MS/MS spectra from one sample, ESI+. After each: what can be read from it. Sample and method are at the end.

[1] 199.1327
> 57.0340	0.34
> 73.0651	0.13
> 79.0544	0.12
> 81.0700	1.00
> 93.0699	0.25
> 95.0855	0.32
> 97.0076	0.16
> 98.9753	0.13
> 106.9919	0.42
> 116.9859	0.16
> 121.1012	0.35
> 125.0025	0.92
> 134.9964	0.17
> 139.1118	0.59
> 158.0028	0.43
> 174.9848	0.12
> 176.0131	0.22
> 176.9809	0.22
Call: Best ion formula, uncertain: C11H19O3+. (p = 0.81). Elutes at 4.1 min.
Peak formulas, by exact mass: 57.0340 C3H5O+; 73.0651 C4H9O+; 79.0544 C6H7+; 81.0700 C6H9+; 93.0699 C7H9+; 95.0855 C7H11+; 121.1012 C9H13+; 139.1118 C9H15O+

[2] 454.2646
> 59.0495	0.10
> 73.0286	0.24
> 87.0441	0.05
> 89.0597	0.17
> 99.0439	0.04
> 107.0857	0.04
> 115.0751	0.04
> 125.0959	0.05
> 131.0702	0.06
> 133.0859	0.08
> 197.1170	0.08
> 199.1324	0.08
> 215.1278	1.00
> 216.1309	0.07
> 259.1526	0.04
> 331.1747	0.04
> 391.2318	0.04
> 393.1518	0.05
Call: By mass alone: 131.0702 C6H11O3+, 89.0597 C4H9O2+, 73.0286 C3H5O2+, 59.0495 C3H7O+. Often a marker: 89.0597 (polyethylene glycol unit); isomers are possible. Elutes at 4.3 min.

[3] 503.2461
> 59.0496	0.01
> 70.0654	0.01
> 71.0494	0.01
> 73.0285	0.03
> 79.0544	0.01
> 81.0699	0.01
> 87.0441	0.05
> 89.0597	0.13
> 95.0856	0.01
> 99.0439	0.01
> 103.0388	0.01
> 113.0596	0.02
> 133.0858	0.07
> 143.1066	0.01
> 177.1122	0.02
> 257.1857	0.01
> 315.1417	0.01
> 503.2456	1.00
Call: By mass alone: 143.1066 C8H15O2+, 113.0596 C6H9O2+, 103.0388 C4H7O3+, 99.0439 C5H7O2+, 95.0856 C7H11+, 89.0597 C4H9O2+, 87.0441 C4H7O2+, 81.0699 C6H9+, 79.0544 C6H7+, 73.0285 C3H5O2+, 71.0494 C4H7O+, 70.0654 C4H8N+, 59.0496 C3H7O+. Often a marker: 89.0597 (polyethylene glycol unit); isomers are possible. Elutes at 4.3 min.

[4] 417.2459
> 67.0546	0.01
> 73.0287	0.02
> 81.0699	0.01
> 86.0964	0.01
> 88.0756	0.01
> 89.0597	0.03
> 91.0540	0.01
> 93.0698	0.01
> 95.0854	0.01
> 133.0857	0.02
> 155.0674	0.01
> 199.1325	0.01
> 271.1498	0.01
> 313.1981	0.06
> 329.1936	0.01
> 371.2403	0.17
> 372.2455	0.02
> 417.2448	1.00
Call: Best ion formula, uncertain: C19H38NaO8+. (p = 0.51). Elutes at 4.5 min.
Peak formulas, by exact mass: 67.0546 C5H7+; 73.0287 C3H5O2+; 81.0699 C6H9+; 89.0597 C4H9O2+; 91.0540 C7H7+; 93.0698 C7H9+; 95.0854 C7H11+; 155.0674 C6H12NaO3+; 199.1325 C11H19O3+; 313.1981 C15H30NaO5+; 329.1936 C15H30NaO6+; 371.2403 C18H36NaO6+; 417.2448 precursor

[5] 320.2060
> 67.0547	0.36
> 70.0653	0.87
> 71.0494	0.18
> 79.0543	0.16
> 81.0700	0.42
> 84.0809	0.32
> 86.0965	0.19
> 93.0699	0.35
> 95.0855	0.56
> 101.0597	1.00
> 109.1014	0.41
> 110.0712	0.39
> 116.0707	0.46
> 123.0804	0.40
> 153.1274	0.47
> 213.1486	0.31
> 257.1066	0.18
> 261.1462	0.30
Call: Best ion formula, uncertain: C15H30NO6+. This scan alone may not settle the call. (p = 0.75). Elutes at 4.5 min.
Peak formulas, by exact mass: 67.0547 C5H7+; 70.0653 C4H8N+; 71.0494 C4H7O+; 79.0543 C6H7+; 81.0700 C6H9+; 84.0809 C5H10N+; 86.0965 C5H12N+; 93.0699 C7H9+; 95.0855 C7H11+; 101.0597 C5H9O2+; 109.1014 C8H13+; 116.0707 C5H10NO2+; 123.0804 C8H11O+; 153.1274 C10H17O+; 213.1486 C12H21O3+

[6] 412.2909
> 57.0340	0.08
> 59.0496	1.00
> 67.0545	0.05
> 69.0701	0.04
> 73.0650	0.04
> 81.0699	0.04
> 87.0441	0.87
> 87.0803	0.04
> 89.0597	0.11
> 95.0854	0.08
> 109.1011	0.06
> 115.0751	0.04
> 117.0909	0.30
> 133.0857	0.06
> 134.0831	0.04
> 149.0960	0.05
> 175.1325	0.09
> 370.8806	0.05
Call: Best ion formula, uncertain: C19H42NO8+. (p = 0.66). Elutes at 4.5 min.
Peak formulas, by exact mass: 57.0340 C3H5O+; 59.0496 C3H7O+; 67.0545 C5H7+; 69.0701 C5H9+; 81.0699 C6H9+; 87.0441 C4H7O2+; 89.0597 C4H9O2+; 95.0854 C7H11+; 109.1011 C8H13+; 115.0751 C6H11O2+; 117.0909 C6H13O2+; 149.0960 C10H13O+; 175.1325 C9H19O3+
Chance of each structure for C19H38O8 [M+NH4]+: CC(COC(C)COC(C)COC(C)COC(C)COC(C)CO)OC=O (in silico), p=0.10; CC(O)COC(C)COC(C)COC(C)COC(C)COC(C)COC=O (in silico), p=0.06; none of these, p=0.84

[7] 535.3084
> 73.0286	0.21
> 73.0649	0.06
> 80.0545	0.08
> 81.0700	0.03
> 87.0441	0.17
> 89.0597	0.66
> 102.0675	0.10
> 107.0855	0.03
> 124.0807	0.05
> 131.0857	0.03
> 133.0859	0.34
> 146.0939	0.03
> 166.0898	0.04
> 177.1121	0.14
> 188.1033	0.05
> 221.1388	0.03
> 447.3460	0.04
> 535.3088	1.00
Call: Likely formula C24H48O11 ([M+Na]+, ion C24H48NaO11+). Another ion of the same compound would help confirm this. (p = 0.74). Elutes at 4.5 min.
Peak formulas, by exact mass: 73.0286 C3H5O2+; 73.0649 C4H9O+; 81.0700 C6H9+; 87.0441 C4H7O2+; 89.0597 C4H9O2+; 107.0855 C8H11+; 131.0857 C10H11+; 177.1121 C8H17O4+; 221.1388 C10H21O5+; 535.3088 precursor

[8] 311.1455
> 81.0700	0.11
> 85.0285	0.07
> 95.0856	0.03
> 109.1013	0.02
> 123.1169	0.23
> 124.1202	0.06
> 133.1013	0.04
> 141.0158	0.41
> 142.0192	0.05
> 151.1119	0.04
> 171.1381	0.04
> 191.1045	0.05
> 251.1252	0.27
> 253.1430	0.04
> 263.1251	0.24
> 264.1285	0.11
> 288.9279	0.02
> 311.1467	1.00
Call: Best ion formula, uncertain: C14H24NaO6+. (p = 0.61). Elutes at 4.7 min.
Peak formulas, by exact mass: 81.0700 C6H9+; 85.0285 C4H5O2+; 95.0856 C7H11+; 109.1013 C8H13+; 123.1169 C9H15+; 141.0158 C4H6NaO4+; 151.1119 C10H15O+; 171.1381 C10H19O2+; 191.1045 C10H16NaO2+; 251.1252 C12H20NaO4+; 253.1430 C14H21O4+; 263.1251 C13H20NaO4+; 311.1467 precursor

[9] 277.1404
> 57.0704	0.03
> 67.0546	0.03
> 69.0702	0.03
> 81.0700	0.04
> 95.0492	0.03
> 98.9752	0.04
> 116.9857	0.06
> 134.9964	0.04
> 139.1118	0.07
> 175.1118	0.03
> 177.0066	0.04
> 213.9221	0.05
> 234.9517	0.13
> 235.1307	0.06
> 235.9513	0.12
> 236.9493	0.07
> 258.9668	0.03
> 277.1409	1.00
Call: The ion is C14H22NaO4+. This scan alone may not settle the call. Elutes at 4.7 min.

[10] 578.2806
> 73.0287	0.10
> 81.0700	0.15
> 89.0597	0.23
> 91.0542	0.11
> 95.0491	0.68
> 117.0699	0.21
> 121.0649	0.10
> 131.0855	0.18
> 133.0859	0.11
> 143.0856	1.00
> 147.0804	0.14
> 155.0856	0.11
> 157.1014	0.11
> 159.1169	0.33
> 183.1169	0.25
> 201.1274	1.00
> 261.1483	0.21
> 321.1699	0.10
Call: Likely formula C26H40O13 ([M+NH4]+, ion C26H44NO13+). (p = 0.88). Elutes at 4.7 min.
Peak formulas, by exact mass: 73.0287 C3H5O2+; 81.0700 C6H9+; 89.0597 C4H9O2+; 91.0542 C7H7+; 95.0491 C6H7O+; 117.0699 C9H9+; 121.0649 C8H9O+; 131.0855 C10H11+; 143.0856 C11H11+; 147.0804 C10H11O+; 155.0856 C12H11+; 157.1014 C12H13+; 159.1169 C12H15+; 183.1169 C14H15+; 201.1274 C14H17O+; 261.1483 C16H21O3+; 321.1699 C18H25O5+

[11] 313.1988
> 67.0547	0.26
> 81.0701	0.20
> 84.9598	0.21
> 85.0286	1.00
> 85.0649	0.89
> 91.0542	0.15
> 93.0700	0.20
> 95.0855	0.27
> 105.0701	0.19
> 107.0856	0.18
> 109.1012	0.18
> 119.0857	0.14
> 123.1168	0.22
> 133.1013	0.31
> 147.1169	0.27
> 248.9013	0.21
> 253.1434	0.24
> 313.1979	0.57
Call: By mass alone: 147.1169 C11H15+, 123.1168 C9H15+, 119.0857 C9H11+, 109.1012 C8H13+, 107.0856 C8H11+, 105.0701 C8H9+, 95.0855 C7H11+, 93.0700 C7H9+, 91.0542 C7H7+, 85.0649 C5H9O+, 85.0286 C4H5O2+, 81.0701 C6H9+, 67.0547 C5H7+. Often a marker: 91.0542 (benzyl or tropylium); isomers are possible. Elutes at 4.8 min.

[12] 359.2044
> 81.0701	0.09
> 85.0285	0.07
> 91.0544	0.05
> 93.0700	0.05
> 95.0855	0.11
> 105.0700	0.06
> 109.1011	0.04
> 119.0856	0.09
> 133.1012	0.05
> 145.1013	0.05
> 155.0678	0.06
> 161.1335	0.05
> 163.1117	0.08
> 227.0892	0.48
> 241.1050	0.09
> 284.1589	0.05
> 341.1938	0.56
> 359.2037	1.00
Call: Best ion formula, uncertain: C14H27N6O5+. This spectrum alone may not be enough to confirm it. (p = 0.53). Elutes at 4.8 min.
Peak formulas, by exact mass: 81.0701 C6H9+; 85.0285 C4H5O2+; 91.0544 C7H7+; 93.0700 C7H9+; 95.0855 C7H11+; 105.0700 C8H9+; 109.1011 C8H13+; 119.0856 C9H11+; 227.0892 C7H11N6O3+; 241.1050 C8H13N6O3+; 341.1938 C14H25N6O4+; 359.2037 precursor
Chance of each structure for C14H26N6O5 [M+H]+: Ser-Pro-Arg, NC(N)=NCCCC(NC(=O)C1CCCN1C(=O)C(N)CO)C(=O)O, p=0.27; none of these, p=0.73

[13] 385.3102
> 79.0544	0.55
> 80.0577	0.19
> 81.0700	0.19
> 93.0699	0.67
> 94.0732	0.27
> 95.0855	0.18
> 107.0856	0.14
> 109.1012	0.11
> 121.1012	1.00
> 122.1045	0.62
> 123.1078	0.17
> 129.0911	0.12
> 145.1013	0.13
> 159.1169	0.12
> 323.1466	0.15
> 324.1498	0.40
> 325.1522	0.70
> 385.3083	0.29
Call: Best ion formula, uncertain: C26H41O2+. (p = 0.82). Elutes at 4.8 min.
Peak formulas, by exact mass: 79.0544 C6H7+; 81.0700 C6H9+; 93.0699 C7H9+; 95.0855 C7H11+; 107.0856 C8H11+; 109.1012 C8H13+; 121.1012 C9H13+; 129.0911 C7H13O2+; 145.1013 C11H13+; 159.1169 C12H15+; 385.3083 precursor

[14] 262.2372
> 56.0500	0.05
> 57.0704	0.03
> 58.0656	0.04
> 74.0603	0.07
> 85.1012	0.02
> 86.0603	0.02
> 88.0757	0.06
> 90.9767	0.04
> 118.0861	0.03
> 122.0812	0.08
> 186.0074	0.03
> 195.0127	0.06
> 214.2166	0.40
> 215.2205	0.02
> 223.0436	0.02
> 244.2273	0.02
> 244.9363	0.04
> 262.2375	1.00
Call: [M+H]+ of C14H31NO3; a weak lead is N,N-bis(2-hydroxyethyl)decan-1-amine oxide, CCCCCCCCCC[N+]([O-])(CCO)CCO or something close to it. (p = 0.61). Elutes at 4.8 min.
Peak formulas, by exact mass: 56.0500 C3H6N+; 57.0704 C4H9+; 58.0656 C3H8N+; 74.0603 C3H8NO+; 88.0757 C4H10NO+; 118.0861 C5H12NO2+; 122.0812 C4H12NO3+; 214.2166 C13H28NO+; 244.2273 C14H30NO2+; 262.2375 precursor
Chance of each structure for C14H31NO3 [M+H]+: N,N-bis(2-hydroxyethyl)decan-1-amine oxide, CCCCCCCCCC[N+]([O-])(CCO)CCO, p=0.61; none of these, p=0.39

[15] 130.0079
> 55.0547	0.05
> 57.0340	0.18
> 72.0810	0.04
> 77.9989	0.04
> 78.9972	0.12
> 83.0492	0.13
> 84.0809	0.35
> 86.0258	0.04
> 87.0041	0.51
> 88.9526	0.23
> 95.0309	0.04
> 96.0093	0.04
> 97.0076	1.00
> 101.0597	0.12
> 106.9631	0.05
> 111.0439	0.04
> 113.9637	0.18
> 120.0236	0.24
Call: By mass alone: 57.0340 C3H5O+. Elutes at 4.9 min.

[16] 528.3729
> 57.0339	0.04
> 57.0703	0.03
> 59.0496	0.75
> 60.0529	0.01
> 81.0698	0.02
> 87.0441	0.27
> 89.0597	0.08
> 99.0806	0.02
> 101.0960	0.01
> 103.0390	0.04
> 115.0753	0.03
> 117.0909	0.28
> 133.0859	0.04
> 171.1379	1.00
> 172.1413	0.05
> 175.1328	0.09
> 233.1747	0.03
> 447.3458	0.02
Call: Tentatively CCCCCCCC(=O)OCCOCCOCCOCCOCCOCCOCCOCCOC (C25H50O10, [M+NH4]+). (p = 0.53). Elutes at 5.2 min.
Peak formulas, by exact mass: 57.0339 C3H5O+; 59.0496 C3H7O+; 87.0441 C4H7O2+; 89.0597 C4H9O2+; 117.0909 C6H13O2+; 171.1379 C10H19O2+; 175.1328 C9H19O3+
Chance of each structure for C25H50O10 [M+NH4]+: CCCCCCCC(=O)OCCOCCOCCOCCOCCOCCOCCOCCOC, p=0.53; none of these, p=0.47

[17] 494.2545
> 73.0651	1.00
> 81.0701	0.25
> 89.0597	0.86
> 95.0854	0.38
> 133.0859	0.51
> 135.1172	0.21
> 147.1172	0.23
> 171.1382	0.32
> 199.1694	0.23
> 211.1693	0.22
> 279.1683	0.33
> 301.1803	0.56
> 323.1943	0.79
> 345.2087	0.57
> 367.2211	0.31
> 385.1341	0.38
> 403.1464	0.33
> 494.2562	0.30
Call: By mass alone: 171.1382 C10H19O2+, 147.1172 C11H15+, 135.1172 C10H15+, 95.0854 C7H11+, 89.0597 C4H9O2+, 81.0701 C6H9+, 73.0651 C4H9O+. Often a marker: 89.0597 (polyethylene glycol unit); isomers are possible. Elutes at 5.3 min.

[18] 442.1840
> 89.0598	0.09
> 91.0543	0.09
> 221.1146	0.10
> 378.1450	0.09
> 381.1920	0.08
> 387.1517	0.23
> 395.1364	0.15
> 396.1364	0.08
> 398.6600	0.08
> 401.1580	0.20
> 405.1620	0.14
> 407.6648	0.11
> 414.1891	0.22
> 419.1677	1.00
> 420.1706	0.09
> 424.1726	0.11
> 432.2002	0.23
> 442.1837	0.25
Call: Losses from the precursor: H2O to 424.1726, CO to 414.1891. By mass alone: 91.0543 C7H7+, 89.0598 C4H9O2+. Elutes at 5.4 min.

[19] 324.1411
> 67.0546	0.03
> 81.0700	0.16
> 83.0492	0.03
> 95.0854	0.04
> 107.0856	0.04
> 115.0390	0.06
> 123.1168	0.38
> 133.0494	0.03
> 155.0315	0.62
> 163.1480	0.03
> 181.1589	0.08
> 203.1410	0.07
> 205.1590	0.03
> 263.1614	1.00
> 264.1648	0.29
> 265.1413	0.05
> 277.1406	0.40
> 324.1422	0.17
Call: The ion is C14H23NNaO6+. Another ion of the same compound would help confirm this. Elutes at 5.5 min.

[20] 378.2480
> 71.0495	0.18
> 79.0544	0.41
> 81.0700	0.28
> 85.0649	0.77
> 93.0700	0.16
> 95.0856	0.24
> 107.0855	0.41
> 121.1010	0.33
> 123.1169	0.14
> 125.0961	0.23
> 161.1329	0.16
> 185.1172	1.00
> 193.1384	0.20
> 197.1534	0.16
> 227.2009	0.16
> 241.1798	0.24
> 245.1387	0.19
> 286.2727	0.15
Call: Best ion formula, uncertain: C18H36NO7+. (p = 0.81). Elutes at 5.6 min.
Peak formulas, by exact mass: 71.0495 C4H7O+; 79.0544 C6H7+; 81.0700 C6H9+; 85.0649 C5H9O+; 93.0700 C7H9+; 95.0856 C7H11+; 107.0855 C8H11+; 121.1010 C9H13+; 123.1169 C9H15+; 125.0961 C8H13O+; 161.1329 C12H17+; 185.1172 C10H17O3+; 197.1534 C12H21O2+; 227.2009 C14H27O2+; 241.1798 C14H25O3+; 245.1387 C12H21O5+

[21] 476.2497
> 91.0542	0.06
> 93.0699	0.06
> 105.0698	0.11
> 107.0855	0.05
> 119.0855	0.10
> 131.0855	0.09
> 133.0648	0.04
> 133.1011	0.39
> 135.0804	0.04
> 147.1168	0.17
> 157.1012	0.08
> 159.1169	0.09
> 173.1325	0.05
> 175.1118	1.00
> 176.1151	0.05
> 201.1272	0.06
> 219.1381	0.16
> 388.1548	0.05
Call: Likely formula C22H34O10 ([M+NH4]+, ion C22H38NO10+). Another ion of the same compound would help confirm this. (p = 0.71). Elutes at 5.6 min.
Peak formulas, by exact mass: 91.0542 C7H7+; 93.0699 C7H9+; 105.0698 C8H9+; 107.0855 C8H11+; 119.0855 C9H11+; 131.0855 C10H11+; 133.0648 C9H9O+; 135.0804 C9H11O+; 147.1168 C11H15+; 157.1012 C12H13+; 159.1169 C12H15+; 173.1325 C13H17+; 175.1118 C12H15O+; 201.1272 C14H17O+; 219.1381 C14H19O2+

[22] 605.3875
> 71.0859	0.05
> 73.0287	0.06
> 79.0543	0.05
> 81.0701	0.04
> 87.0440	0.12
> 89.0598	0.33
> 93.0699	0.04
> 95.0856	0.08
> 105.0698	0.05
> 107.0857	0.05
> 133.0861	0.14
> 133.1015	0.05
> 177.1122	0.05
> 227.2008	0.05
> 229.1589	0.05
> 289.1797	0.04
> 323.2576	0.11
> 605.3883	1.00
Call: By mass alone: 107.0857 C8H11+, 105.0698 C8H9+, 95.0856 C7H11+, 93.0699 C7H9+, 89.0598 C4H9O2+, 87.0440 C4H7O2+, 81.0701 C6H9+, 79.0543 C6H7+, 73.0287 C3H5O2+, 71.0859 C5H11+. Often a marker: 89.0598 (polyethylene glycol unit); isomers are possible. Formula candidates: C31H57O11+, score 0.36. Elutes at 5.7 min.

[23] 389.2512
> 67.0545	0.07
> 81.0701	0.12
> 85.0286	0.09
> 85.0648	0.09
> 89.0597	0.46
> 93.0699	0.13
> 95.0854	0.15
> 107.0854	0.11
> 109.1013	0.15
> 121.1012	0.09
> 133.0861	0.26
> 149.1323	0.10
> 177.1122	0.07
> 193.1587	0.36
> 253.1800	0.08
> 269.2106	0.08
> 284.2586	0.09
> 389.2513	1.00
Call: Best ion formula, uncertain: C18H38NaO7+. Another ion of the same compound would help confirm this. (p = 0.58). Elutes at 5.7 min.
Peak formulas, by exact mass: 67.0545 C5H7+; 81.0701 C6H9+; 85.0286 C4H5O2+; 85.0648 C5H9O+; 89.0597 C4H9O2+; 93.0699 C7H9+; 95.0854 C7H11+; 107.0854 C8H11+; 109.1013 C8H13+; 121.1012 C9H13+; 149.1323 C11H17+; 177.1122 C8H17O4+; 193.1587 C13H21O+; 253.1800 C15H25O3+; 269.2106 C16H29O3+; 389.2513 precursor

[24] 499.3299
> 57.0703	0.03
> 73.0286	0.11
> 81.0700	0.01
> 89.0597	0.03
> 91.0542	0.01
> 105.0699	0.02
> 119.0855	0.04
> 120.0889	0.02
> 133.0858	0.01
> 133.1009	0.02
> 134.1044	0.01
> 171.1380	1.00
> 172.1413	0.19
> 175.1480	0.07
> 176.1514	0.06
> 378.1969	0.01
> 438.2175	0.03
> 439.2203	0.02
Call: Best ion formula, uncertain: C23H48NO10+. What was isolated is the M+1 isotope of that ion. (p = 0.63). Elutes at 5.7 min.

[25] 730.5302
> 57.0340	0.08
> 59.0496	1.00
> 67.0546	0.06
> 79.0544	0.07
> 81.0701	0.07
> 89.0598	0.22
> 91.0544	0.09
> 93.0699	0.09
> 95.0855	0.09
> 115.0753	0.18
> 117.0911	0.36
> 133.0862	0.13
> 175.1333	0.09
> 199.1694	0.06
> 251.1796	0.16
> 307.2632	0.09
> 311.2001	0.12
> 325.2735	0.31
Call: Likely formula C36H72O13 ([M+NH4]+, ion C36H76NO13+). (p = 0.78). Elutes at 5.9 min.
Peak formulas, by exact mass: 57.0340 C3H5O+; 59.0496 C3H7O+; 67.0546 C5H7+; 79.0544 C6H7+; 81.0701 C6H9+; 89.0598 C4H9O2+; 91.0544 C7H7+; 93.0699 C7H9+; 95.0855 C7H11+; 115.0753 C6H11O2+; 117.0911 C6H13O2+; 175.1333 C9H19O3+; 199.1694 C12H23O2+; 251.1796 C19H23+; 307.2632 C20H35O2+; 311.2001 C21H27O2+; 325.2735 C20H37O3+
Chance of each structure for C36H72O13 [M+NH4]+: CC(O)COC(C)COC(C)COC(C)COC(C)COC(C)COC(C)COC(C)COC(C)COC(C)COC(C)COCC1CO1 (in silico), p=0.16; CC(CO)OCC(C)OCC(C)OCC(C)OCC(C)OCC(C)OCC(C)OCC(C)OCC(C)OCC(C)OCC(C)OCC1CO1 (in silico), p=0.04; none of these, p=0.80

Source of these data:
Organism or sample type: Homo sapiens
Instrument: Q Exactive
Study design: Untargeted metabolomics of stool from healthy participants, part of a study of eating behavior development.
Sample metadata: method: C18 RP-UHPLC, Q Exactive, positive mode; clinical group: healthy; extract: ethanol-water (9:1); material: stool
Dataset: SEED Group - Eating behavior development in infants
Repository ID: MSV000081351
